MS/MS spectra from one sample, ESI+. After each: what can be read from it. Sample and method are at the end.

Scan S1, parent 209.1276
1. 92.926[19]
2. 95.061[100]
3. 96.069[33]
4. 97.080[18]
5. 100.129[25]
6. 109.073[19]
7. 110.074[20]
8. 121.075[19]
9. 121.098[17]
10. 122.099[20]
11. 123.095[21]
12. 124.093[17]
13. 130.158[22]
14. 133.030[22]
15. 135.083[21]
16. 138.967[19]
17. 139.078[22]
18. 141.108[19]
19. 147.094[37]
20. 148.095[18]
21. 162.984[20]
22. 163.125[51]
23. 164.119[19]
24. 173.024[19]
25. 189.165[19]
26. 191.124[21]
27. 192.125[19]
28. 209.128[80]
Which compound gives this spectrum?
Tentative composition C11H17N2O2+. Some main peaks are unassigned, so the spectrum may be mixed. It comes off at 88 s.

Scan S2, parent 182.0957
1. 67.065[4]
2. 77.961[4]
3. 81.875[6]
4. 97.968[5]
5. 100.077[7]
6. 101.946[4]
7. 116.059[5]
8. 130.029[5]
9. 134.091[4]
10. 139.053[17] (C11H7+ (C2H5N lost))
11. 140.049[12] (C10H6N+ (C3H6 lost))
12. 152.951[5]
13. 161.124[4]
14. 162.997[7]
15. 165.051[5]
16. 166.061[12]
17. 167.034[5]
18. 167.071[100]
19. 167.106[5]
20. 168.044[6]
21. 168.075[19]
22. 172.046[4]
23. 180.078[11]
24. 182.097[9] (C13H12N+ precursor)
What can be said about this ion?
Tentative composition C13H12N+. This scan alone may not settle the call. (p = 0.76). It comes off at 170 s.
Ranked candidates for C13H11N [M+H]+: 3-Methylcarbazole, Cc1ccc2[nH]c3ccccc3c2c1 (0.21) | 2-Methyl-9H-carbazole, Cc1ccc2c(c1)[nH]c1ccccc12 (0.03) | none of these (0.76)

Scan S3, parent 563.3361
1. 116.078[13]
2. 136.976[10]
3. 143.075[8]
4. 172.977[12]
5. 183.102[12]
6. 200.897[3]
7. 203.157[6]
8. 229.866[8]
9. 230.277[12]
10. 250.299[12]
11. 293.160[100] (C17H22N2NaO+)
12. 294.120[9]
13. 294.163[36]
14. 294.775[3]
15. 294.851[7]
16. 295.178[10]
17. 297.340[3]
18. 306.153[5] (C17H21N3NaO+)
19. 310.234[11]
20. 330.970[14]
21. 362.953[7]
22. 392.852[6]
23. 441.087[8]
24. 457.792[7]
25. 521.274[9]
What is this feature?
[2M+Na]+ of C17H22N2O; probably Doxylamine, CN(C)CCOC(C)(c1ccccc1)c1ccccn1 or a near isomer. This ion alone may not settle the call. (p = 0.77). It comes off at 176 s.

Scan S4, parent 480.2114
1. 82.945[11]
2. 91.061[11]
3. 123.123[11]
4. 148.112[32] (C10H14N+)
5. 196.127[14] (C6H18N3O4+)
6. 215.084[11] (C17H11+)
7. 217.053[23]
8. 220.057[13] (C6H10N3O6+)
9. 226.091[11]
10. 227.086[10] (C18H11+)
11. 236.066[13] (C10H10N3O4+)
12. 237.061[13]
13. 237.086[13] (C11H13N2O4+)
14. 239.100[10] (C11H15N2O4+)
15. 260.962[12]
16. 269.104[13]
17. 270.105[18]
18. 283.079[18]
19. 285.076[13] (C16H13O5+)
20. 287.099[12] (C15H15N2O4+)
21. 297.090[14]
22. 299.100[11] (C16H15N2O4+)
23. 301.099[14]
24. 308.952[12]
25. 313.123[12] (C22H17O2+)
26. 315.096[100] (C16H15N2O5+)
27. 359.116[26]
28. 464.832[17]
Best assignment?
Tentatively Nicardipine, COC(=O)C1=C(C)NC(C)=C(C(=O)OCCN(C)Cc2ccccc2)C1c1cccc([N+](=O)[O-])c1 (C26H29N3O6, [M+H]+). (p = 0.57). It comes off at 197 s.
Ranked candidates for C26H29N3O6 [M+H]+: Nicardipine, COC(=O)C1=C(C)NC(C)=C(C(=O)OCCN(C)Cc2ccccc2)C1c1cccc([N+](=O)[O-])c1 (0.64) | COC(=O)C1C(C)=NC(C)=C(C(=O)OCCN(C)Cc2ccccc2)C1c1cccc([N+](=O)[O-])c1 (0.04) | CNC(C)C(OC(=O)C1=C(C)NC(C)=C(C(=O)OC)C1c1cccc([N+](=O)[O-])c1)c1ccccc1 (0.04) | none of these (0.28)

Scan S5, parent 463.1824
1. 111.093[23]
2. 113.107[31] (C6H13N2+)
3. 114.048[22]
4. 141.101[22] (C7H13N2O+)
5. 141.133[39]
6. 141.147[29]
7. 180.079[19] (C13H10N+)
8. 181.889[20]
9. 198.035[18]
10. 206.087[20]
11. 212.050[23]
12. 215.027[17] (C7H7N2O6+)
13. 225.000[18]
14. 227.056[19] (C10H11O6+)
15. 237.056[19]
16. 240.870[19]
17. 261.149[30] (C16H21O3+)
18. 305.057[18] (C17H9N2O4+)
19. 320.053[20] (C18H10NO5+)
20. 336.062[23]
21. 346.085[21]
22. 362.084[19]
23. 373.178[21]
24. 406.114[20]
25. 418.220[23]
26. 445.810[23]
27. 456.242[26]
28. 463.185[100] (C26H27N2O6+ precursor)
Annotation?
Tentative composition C26H27N2O6+. This ion alone may not settle the call. (p = 0.57). It comes off at 207 s.

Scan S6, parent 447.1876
1. 97.076[23] (C5H9N2+)
2. 113.106[43] (C6H13N2+)
3. 139.127[19]
4. 141.137[100] (C8H17N2+)
5. 151.145[26]
6. 180.076[24] (C8H10N3O2+)
7. 198.041[20] (C9H12NS2+)
8. 198.991[24]
9. 210.037[25]
10. 212.041[20]
11. 227.068[19]
12. 229.046[23] (C9H13N2OS2+)
13. 238.070[23]
14. 239.079[46] (C14H11N2O2+)
15. 253.052[20] (C13H9N4S+)
16. 258.956[32]
17. 262.176[24]
18. 270.056[22] (C15H12NO2S+)
19. 276.075[26]
20. 287.088[33]
21. 290.909[19]
22. 305.036[22]
23. 307.010[29]
24. 319.054[24] (C15H15N2O2S2+)
25. 321.047[19] (C13H13N4O2S2+)
26. 333.156[27]
27. 339.071[21]
28. 419.397[22]
What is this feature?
Tentatively Thioproperazine, CN1CCN(CCCN2c3ccccc3Sc3ccc(S(=O)(=O)N(C)C)cc32)CC1 (C22H30N4O2S2, [M+H]+). Likely class: Benzothiazines. (p = 0.61). It comes off at 219 s.
Ranked candidates for C22H30N4O2S2 [M+H]+: Thioproperazine, CN1CCN(CCCN2c3ccccc3Sc3ccc(S(=O)(=O)N(C)C)cc32)CC1 (0.61) | none of these (0.39)

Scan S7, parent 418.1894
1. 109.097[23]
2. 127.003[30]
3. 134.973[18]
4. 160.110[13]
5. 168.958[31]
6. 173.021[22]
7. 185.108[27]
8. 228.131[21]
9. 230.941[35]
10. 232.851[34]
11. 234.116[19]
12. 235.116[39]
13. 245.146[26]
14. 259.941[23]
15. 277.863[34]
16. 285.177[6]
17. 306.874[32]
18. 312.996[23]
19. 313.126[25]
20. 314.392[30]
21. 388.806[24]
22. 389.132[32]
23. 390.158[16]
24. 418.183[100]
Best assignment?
Composition C23H26FN3NaO2+; not identified further. This ion alone may not settle the call. Some main peaks are unassigned, so the spectrum may be mixed. It comes off at 238 s.

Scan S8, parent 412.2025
1. 60.045[12] (C2H6NO+)
2. 95.025[11]
3. 118.022[15]
4. 122.896[4]
5. 123.025[89] (C7H4FO+)
6. 124.025[26]
7. 125.025[9]
8. 161.036[7]
9. 165.069[100]
10. 166.067[8] (C9H9FNO+)
11. 167.072[12]
12. 167.126[6]
13. 175.080[10]
14. 179.083[30]
15. 186.049[6]
16. 212.082[6]
17. 220.878[5]
18. 281.104[13]
19. 284.847[8]
20. 295.202[9] (C21H27O+)
21. 314.963[3]
22. 315.847[9]
23. 346.159[8]
What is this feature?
Likely formula C23H26FN3O3 ([M+H]+, ion C23H27FN3O3+). (p = 0.83). It comes off at 244 s.
Ranked candidates for C23H26FN3O3 [M+H]+: O=C(CCCN1CCC(n2c(=O)n(CO)c3ccccc32)CC1)c1ccc(F)cc1 (0.37) | Cn1c(=O)n(C2CC[N+]([O-])(CCCC(=O)c3ccc(F)cc3)CC2)c2ccccc21 (in silico) (0.07) | none of these (0.56)

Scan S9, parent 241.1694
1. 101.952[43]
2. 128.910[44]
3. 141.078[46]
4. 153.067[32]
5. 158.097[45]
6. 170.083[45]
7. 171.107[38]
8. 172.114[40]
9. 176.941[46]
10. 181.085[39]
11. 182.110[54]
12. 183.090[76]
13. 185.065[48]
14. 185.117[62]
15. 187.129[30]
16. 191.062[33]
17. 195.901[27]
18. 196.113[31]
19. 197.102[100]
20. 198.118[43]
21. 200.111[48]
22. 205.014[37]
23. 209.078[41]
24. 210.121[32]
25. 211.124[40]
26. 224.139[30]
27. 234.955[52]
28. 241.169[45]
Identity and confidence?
Tentative composition C16H21N2+. Some main peaks are unassigned, so the spectrum may be mixed. It comes off at 248 s.

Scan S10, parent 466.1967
1. 91.052[15] (C2H7N2O2+)
2. 97.093[14]
3. 108.955[18]
4. 134.098[34]
5. 152.039[14]
6. 168.116[17]
7. 180.082[15] (C13H10N+)
8. 209.071[17] (C13H9N2O+)
9. 210.088[22]
10. 226.084[15]
11. 246.954[17]
12. 255.078[15]
13. 255.108[14]
14. 256.095[17] (C15H14NO3+)
15. 258.065[16]
16. 268.098[15] (C16H14NO3+)
17. 269.104[40]
18. 274.110[16]
19. 283.065[24]
20. 285.059[15]
21. 299.088[26] (C17H15O5+)
22. 301.091[17]
23. 310.080[15] (C16H12N3O4+)
24. 315.095[100] (C16H15N2O5+)
25. 316.100[53]
26. 347.097[17]
27. 359.124[38]
28. 360.129[15]
Which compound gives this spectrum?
Likely formula C25H27N3O6 ([M+H]+, ion C25H28N3O6+). (p = 0.75). It comes off at 253 s.

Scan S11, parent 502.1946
1. 91.053[9]
2. 113.108[5] (C6H13N2+)
3. 124.112[7] (C8H14N+)
4. 148.111[100]
5. 149.114[11]
6. 172.085[5]
7. 174.940[11]
8. 186.927[6]
9. 204.951[6]
10. 226.897[5]
11. 309.943[9]
12. 313.204[7]
13. 332.978[6]
14. 341.241[5]
15. 353.343[7]
16. 354.748[2]
17. 354.902[3]
18. 355.307[3]
19. 368.892[10]
20. 378.735[2]
21. 428.166[5]
22. 430.141[7]
23. 450.491[8]
24. 482.243[5]
Annotation?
Tentatively Nicardipine, COC(=O)C1=C(C)NC(C)=C(C(=O)OCCN(C)Cc2ccccc2)C1c1cccc([N+](=O)[O-])c1 (C26H29N3O6, [M+Na]+). (p = 0.61). It comes off at 255 s.
Ranked candidates for C26H29N3O6 [M+Na]+: Nicardipine, COC(=O)C1=C(C)NC(C)=C(C(=O)OCCN(C)Cc2ccccc2)C1c1cccc([N+](=O)[O-])c1 (0.61) | none of these (0.39)

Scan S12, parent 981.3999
1. 59.978[15]
2. 91.055[10] (C7H7+ benzyl/tropylium)
3. 92.059[8]
4. 127.070[9]
5. 130.110[9]
6. 132.824[10]
7. 148.111[100] (C10H14N+)
8. 148.143[11] (C6H18N3O+)
9. 149.114[20]
10. 150.974[8] (C3N2NaO4+)
11. 167.997[10]
12. 303.082[9]
13. 384.256[9]
14. 419.870[7]
15. 455.834[8]
16. 463.841[8]
17. 502.193[96]
18. 503.204[29]
19. 504.202[13]
20. 505.222[10]
21. 505.678[8]
22. 507.837[8]
23. 512.927[8]
24. 513.000[8]
25. 650.752[10]
26. 661.699[8]
27. 815.713[11]
28. 857.179[8]
Best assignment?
[2M+Na]+ of C26H29N3O6, probably Nicardipine, COC(=O)C1=C(C)NC(C)=C(C(=O)OCCN(C)Cc2ccccc2)C1c1cccc([N+](=O)[O-])c1. This ion alone may not settle the call. (p = 0.86). It comes off at 256 s.

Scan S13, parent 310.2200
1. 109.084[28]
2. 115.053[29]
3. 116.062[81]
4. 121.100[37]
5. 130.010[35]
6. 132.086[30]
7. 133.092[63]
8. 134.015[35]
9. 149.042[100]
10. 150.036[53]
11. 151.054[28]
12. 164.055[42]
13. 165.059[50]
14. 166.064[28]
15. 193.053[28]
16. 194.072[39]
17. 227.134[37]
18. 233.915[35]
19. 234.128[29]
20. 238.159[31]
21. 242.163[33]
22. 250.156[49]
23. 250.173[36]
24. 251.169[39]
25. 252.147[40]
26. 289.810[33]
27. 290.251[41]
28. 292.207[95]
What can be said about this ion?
Likely formula C18H31NOS ([M+H]+, ion C18H32NOS+). It comes off at 275 s.

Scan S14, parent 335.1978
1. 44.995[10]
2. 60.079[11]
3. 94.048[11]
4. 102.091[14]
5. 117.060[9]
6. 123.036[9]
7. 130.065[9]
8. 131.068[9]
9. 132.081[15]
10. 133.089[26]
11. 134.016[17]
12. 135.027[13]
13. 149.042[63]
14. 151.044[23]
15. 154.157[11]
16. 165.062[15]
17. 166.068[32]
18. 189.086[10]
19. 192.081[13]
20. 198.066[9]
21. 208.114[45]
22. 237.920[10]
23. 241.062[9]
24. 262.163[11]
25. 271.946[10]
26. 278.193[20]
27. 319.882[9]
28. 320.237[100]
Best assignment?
Tentative composition C21H28NaO2+. This ion alone may not settle the call. Some main peaks are unassigned, so the spectrum may be mixed. It comes off at 297 s.

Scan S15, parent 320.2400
1. 111.025[10] (C6H7S+)
2. 116.060[19]
3. 117.055[10]
4. 123.024[32]
5. 132.080[26] (C9H10N+)
6. 133.086[29]
7. 146.091[10]
8. 147.024[14]
9. 147.101[10]
10. 149.041[60] (C9H9S+)
11. 150.038[19] (C8H8NS+)
12. 152.045[14]
13. 154.153[15]
14. 155.162[10]
15. 164.052[22] (C9H10NS+)
16. 165.060[13]
17. 166.069[32] (C9H12NS+)
18. 167.072[24]
19. 179.072[14]
20. 193.106[16] (C12H17S+)
21. 204.220[10]
22. 208.113[78] (C12H18NS+)
23. 209.117[13]
24. 210.105[11]
25. 262.164[17] (C16H24NS+ (C4H10 lost))
26. 278.192[57] (C17H28NS+ (C3H6 lost))
27. 305.217[14]
28. 320.239[100] (C20H34NS+ precursor)
Which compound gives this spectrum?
Composition C20H34NS+; not identified further. (p = 1.00). It comes off at 299 s.
Ranked candidates for C20H35NOS [M+H-H2O]+: suloctidil, CCCCCCCCNC(C)C(O)c1ccc(SC(C)C)cc1 (0.30) | none of these (0.70)

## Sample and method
Mass spectrometer: maXis
Run type: standard
Dose: 10 µM
Extract: methanol
Project: NIH Pharmacologically Active Library
